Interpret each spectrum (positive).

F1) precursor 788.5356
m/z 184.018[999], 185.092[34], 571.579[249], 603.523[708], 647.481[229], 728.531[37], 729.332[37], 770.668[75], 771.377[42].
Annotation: Best ion formula, uncertain: C42H79NO10P+. Retention 2183 s.

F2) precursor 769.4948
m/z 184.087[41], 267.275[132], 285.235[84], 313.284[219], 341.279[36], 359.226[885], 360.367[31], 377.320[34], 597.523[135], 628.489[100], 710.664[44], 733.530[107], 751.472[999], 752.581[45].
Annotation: Best ion formula, uncertain: C42H74O10P+. This scan alone may not settle the call. Much of the strong signal is not assigned to this ion. Retention 2184 s.

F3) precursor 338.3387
m/z 95.085[310] C7H11+, 97.101[408] C7H13+, 98.104[165], 109.100[233] C8H13+, 111.116[250] C8H15+, 114.091[284] C6H12NO+, 121.100[168] C9H13+, 128.106[198] C7H14NO+, 135.116[235] C10H15+, 149.131[215] C11H17+ loss of C11H27NO, 150.135[163], 304.306[999], 322.316[833], 338.339[324] precursor.
Annotation: Composition C22H44NO+; not identified further. Retention 2184 s.

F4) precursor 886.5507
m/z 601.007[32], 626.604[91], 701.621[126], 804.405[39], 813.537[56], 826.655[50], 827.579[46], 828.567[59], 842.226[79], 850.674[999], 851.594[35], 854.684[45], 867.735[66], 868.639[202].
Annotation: Best ion formula, uncertain: C50H81NO10P+. This scan alone may not settle the call. Much of the strong signal is not assigned to this ion. Retention 2188 s.

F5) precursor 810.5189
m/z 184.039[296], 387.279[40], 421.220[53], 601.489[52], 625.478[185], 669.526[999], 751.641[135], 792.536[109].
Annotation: Best ion formula, uncertain: C44H77NO10P+. This scan alone may not settle the call. Retention 2200 s.

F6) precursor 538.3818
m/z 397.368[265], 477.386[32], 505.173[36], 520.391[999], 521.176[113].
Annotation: Composition C27H57NO7P+; not identified further. Much of the strong signal is not assigned to this ion. Retention 2201 s.

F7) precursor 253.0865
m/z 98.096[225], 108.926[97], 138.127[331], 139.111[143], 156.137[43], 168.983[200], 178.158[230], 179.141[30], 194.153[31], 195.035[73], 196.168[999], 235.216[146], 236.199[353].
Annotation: By mass alone: 139.111 C9H15O+, 98.096 C6H12N+. No confident formula. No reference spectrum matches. Retention 2211 s.

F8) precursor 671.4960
m/z 91.054[999] C7H7+, 93.069[678] C7H9+, 95.085[472] C7H11+, 105.069[767] C8H9+, 107.085[369] C8H11+, 117.069[551] C9H9+, 119.085[914] C9H11+, 121.100[313] C9H13+, 131.085[649] C10H11+, 133.100[664] C10H13+, 143.085[278] C11H11+, 145.100[395] C11H13+, 203.178[290] C15H23+, 671.498[303] precursor.
Annotation: Best ion formula, uncertain: C45H67O4+. Retention 2212 s.

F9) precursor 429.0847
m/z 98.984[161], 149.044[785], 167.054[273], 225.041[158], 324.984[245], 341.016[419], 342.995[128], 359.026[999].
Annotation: Reads as siloxane background ion. Retention 2219 s.

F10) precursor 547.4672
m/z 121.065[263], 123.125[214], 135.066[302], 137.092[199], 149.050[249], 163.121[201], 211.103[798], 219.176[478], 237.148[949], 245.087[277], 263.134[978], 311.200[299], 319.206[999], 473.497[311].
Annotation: Composition C35H63O4+; not identified further. This scan alone may not settle the call. Retention 2222 s.

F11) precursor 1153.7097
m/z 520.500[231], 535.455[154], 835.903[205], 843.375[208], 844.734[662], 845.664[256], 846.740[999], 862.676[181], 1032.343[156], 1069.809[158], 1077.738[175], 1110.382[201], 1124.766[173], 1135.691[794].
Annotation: Best ion formula, uncertain: C57H105N2O21+. Retention 2225 s.

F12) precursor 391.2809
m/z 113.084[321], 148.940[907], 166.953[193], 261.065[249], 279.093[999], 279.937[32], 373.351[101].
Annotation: Best ion formula, uncertain: C24H39O4+. This scan alone may not settle the call. Much of the strong signal is not assigned to this ion. Retention 2227 s.

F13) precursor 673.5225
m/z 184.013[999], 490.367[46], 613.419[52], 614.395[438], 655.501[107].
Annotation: Best ion formula, uncertain: C37H74N2O6P+. This scan alone may not settle the call. Retention 2229 s.

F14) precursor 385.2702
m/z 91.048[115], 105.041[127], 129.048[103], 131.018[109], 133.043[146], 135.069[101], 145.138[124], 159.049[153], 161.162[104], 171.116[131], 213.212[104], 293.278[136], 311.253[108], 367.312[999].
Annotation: Composition C25H37O3+; not identified further. This scan alone may not settle the call. Much of the strong signal is not assigned to this ion. Retention 2234 s.

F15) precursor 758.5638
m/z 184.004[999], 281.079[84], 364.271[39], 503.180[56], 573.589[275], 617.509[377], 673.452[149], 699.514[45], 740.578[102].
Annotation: Best ion formula, uncertain: C42H81NO8P+. This scan alone may not settle the call. Retention 2235 s.

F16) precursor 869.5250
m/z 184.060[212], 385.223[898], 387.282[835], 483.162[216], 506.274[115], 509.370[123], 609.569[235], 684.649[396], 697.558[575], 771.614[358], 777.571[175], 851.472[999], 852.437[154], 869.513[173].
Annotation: Best ion formula, uncertain: C50H78O10P+. This scan alone may not settle the call. Retention 2241 s.

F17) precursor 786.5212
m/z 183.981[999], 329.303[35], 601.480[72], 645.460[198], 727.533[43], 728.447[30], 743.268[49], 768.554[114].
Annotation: Best ion formula, uncertain: C42H77NO10P+. Retention 2244 s.

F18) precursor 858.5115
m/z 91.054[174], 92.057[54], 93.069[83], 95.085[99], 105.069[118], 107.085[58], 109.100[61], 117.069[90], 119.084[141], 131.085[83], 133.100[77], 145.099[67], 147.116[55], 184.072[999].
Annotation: By mass alone: 147.116 C11H15+, 133.100 C10H13+, 131.085 C10H11+, 119.084 C9H11+, 117.069 C9H9+, 109.100 C8H13+, 107.085 C8H11+, 105.069 C8H9+, 95.085 C7H11+, 93.069 C7H9+, 91.054 C7H7+. Often a marker: 91.054 (benzyl or tropylium); isomers are possible. No confident formula. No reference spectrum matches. Retention 2250 s.

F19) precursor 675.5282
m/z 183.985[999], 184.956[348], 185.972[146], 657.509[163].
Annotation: Reads as inorganic or metal-containing ion. Retention 2253 s.

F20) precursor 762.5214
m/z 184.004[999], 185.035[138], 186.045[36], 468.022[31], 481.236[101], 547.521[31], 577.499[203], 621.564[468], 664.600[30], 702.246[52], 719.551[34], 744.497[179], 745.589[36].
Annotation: Best ion formula, uncertain: C40H77NO10P+. This scan alone may not settle the call. Retention 2256 s.

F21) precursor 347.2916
m/z 95.085[74] C7H11+, 107.085[50] C8H11+, 109.101[51] C8H13+, 121.100[205] C9H13+, 135.116[123] C10H15+, 149.131[61] C11H17+ loss of C12H22O2, 163.147[58] C12H19+ loss of C11H20O2, 177.163[75] C13H21+ loss of C10H18O2, 191.178[78] C14H23+ loss of C9H16O2, 205.194[85] C15H25+ loss of C8H14O2, 249.183[60] C16H25O2+ loss of C7H14, 263.199[90] C17H27O2+ loss of C6H12, 315.266[79] C22H35O+ loss of CH4O, 347.292[999] precursor.
Annotation: Tentatively the lipid FA 22:4 methyl ester (C23H38O2, [M+H]+). Retention 2259 s.

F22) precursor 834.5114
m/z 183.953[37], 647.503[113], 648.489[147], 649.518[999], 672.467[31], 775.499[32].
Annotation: Best ion formula, uncertain: C46H75NO10P+. The selected precursor is its M+2 isotope peak. Retention 2262 s.

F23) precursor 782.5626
m/z 184.028[721] C8H9O3P+•, 597.507[999], 599.551[36], 641.508[157], 723.505[160], 764.522[71].
Annotation: C44H81NO8P+; most likely C44H80NO8P as [M+H]+. No structure assigned. Retention 2265 s.

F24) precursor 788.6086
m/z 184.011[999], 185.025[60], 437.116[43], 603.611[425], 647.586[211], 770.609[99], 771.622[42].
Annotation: Best ion formula, uncertain: C44H87NO8P+. This scan alone may not settle the call. Retention 2266 s.

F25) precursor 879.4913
m/z 282.945[204] C4H5NaO11P+, 597.462[79], 619.468[999], 620.405[53], 694.555[124], 792.476[54], 861.561[48].
Annotation: Likely the lipid PI 36:5 (C45H77O13P, [M+Na]+). This scan alone may not settle the call. Retention 2271 s.

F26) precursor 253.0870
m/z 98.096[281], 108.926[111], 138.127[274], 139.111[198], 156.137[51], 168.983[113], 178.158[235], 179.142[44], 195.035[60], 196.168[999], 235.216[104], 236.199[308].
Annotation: By mass alone: 139.111 C9H15O+. No confident formula. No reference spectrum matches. Retention 2272 s.

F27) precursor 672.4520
m/z 146.981[999] C2H5NaO4P+, 184.072[41], 467.406[483], 489.388[829] C29H54NaO4+ loss of C5H14NO4P, 613.379[582] C31H59NaO8P+ loss of C3H9N, 672.449[342] precursor.
Annotation: C34H68NNaO8P+; most likely C34H68NO8P as [M+Na]+. No structure assigned. Likely class: Glycerophospholipids. Retention 2273 s.

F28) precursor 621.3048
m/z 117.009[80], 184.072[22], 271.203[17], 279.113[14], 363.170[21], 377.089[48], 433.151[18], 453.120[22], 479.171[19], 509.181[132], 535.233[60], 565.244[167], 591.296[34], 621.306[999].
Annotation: Neutral losses: CH2O to 591.296, C4H8 to 565.244. Candidate ion formulas, none certain: C33H51O7P2+ 0.20. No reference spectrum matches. Retention 2276 s.

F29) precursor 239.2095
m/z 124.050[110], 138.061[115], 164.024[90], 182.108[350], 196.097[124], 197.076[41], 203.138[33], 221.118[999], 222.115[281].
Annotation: Composition C14H27N2O+; not identified further. This scan alone may not settle the call. Much of the strong signal is not assigned to this ion. Retention 2281 s.

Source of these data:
Sample origin: Mus musculus
Study design: Lipidomics of mouse lungs during normal postnatal development, comparing post-natal day 7, day 14 and adult animals. Lipid fractions from a modified Folch extraction were analysed by LC-MS/MS.
Strain: C57BL/6J
Method: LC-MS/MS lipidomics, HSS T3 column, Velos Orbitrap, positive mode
Material: lung
Study: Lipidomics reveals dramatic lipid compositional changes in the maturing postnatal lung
